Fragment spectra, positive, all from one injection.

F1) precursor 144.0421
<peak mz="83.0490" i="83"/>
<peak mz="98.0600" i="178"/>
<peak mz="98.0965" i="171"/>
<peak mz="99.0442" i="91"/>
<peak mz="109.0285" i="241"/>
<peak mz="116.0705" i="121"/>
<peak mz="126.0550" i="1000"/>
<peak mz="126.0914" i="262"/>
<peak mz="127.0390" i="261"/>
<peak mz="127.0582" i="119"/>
No annotation. Observed at 7.5 min.

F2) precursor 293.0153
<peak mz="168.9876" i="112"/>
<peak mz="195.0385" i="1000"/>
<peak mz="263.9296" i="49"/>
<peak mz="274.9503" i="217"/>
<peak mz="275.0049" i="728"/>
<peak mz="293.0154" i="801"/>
Mass differences fit H2O to 275.0049, H3PO4 to 195.0385. Observed at 6.6 min.

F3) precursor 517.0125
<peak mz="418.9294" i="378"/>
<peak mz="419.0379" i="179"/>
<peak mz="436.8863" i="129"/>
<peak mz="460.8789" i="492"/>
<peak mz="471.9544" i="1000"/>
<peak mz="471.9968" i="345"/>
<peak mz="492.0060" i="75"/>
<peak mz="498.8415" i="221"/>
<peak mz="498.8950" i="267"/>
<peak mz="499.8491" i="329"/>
Mass differences fit C2H7N to 471.9544, H3PO4 to 419.0379. Observed at 7.1 min.

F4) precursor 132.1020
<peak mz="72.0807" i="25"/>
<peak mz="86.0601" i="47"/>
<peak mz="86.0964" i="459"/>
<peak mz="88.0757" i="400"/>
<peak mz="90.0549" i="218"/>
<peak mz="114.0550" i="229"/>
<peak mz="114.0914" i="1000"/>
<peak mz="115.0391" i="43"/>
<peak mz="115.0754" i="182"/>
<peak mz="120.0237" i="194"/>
Tentative composition C6H14NO2+. The call may need more than this one scan. Confidence 0.82. Observed at 7.6 min.
Peak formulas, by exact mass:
  86.0601: C4H8NO+ (C2H6O lost)
  86.0964: C5H12N+ (CH2O2 lost)
  88.0757: C4H10NO+ (C2H4O lost)
  90.0549: C3H8NO2+ (C3H6 lost)
  114.0914: C6H12NO+ (H2O lost)
  115.0754: C6H11O2+ (NH3 lost)

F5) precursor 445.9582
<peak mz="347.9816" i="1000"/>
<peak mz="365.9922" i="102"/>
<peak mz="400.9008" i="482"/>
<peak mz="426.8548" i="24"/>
Likely inorganic or metal-containing ion. Confidence 0.80. Observed at 7.2 min.

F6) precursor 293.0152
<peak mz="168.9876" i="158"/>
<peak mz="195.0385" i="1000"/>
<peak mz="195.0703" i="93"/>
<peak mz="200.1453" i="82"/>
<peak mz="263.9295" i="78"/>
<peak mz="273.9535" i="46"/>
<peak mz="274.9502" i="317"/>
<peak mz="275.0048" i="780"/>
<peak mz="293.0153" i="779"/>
Mass differences fit H2O to 275.0048, H3PO4 to 195.0385. Observed at 7.4 min.

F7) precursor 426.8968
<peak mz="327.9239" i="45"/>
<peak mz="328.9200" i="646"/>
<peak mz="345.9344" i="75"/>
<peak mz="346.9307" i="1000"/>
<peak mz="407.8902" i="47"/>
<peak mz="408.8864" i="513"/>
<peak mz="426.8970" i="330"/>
Likely inorganic or metal-containing ion. Confidence 0.80. Observed at 7.1 min.

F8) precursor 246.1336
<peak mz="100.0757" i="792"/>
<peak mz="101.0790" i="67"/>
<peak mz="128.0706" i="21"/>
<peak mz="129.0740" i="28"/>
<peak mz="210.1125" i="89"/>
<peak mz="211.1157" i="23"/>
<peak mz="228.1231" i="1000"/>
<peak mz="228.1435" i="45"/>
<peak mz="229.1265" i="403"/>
Likely formula C11H19NO5 ([M+H]+, ion C11H20NO5+). Confidence 0.87. Observed at 7.0 min.
Peak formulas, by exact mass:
  100.0757: C5H10NO+ (C6H10O4 lost)
  210.1125: C11H16NO3+ (2 H2O lost)
  228.1231: C11H18NO4+ (H2O lost)

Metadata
Source given for the study: environmental samples
Instrument: LTQ Orbitrap Velos Pro
Sample metadata: material: stream water; time: day 0; setting: East Elk stream; health: hydraulic fracturing unimpacted; microcosm type: abiotic; treatment: DBNPA biocide
Dataset: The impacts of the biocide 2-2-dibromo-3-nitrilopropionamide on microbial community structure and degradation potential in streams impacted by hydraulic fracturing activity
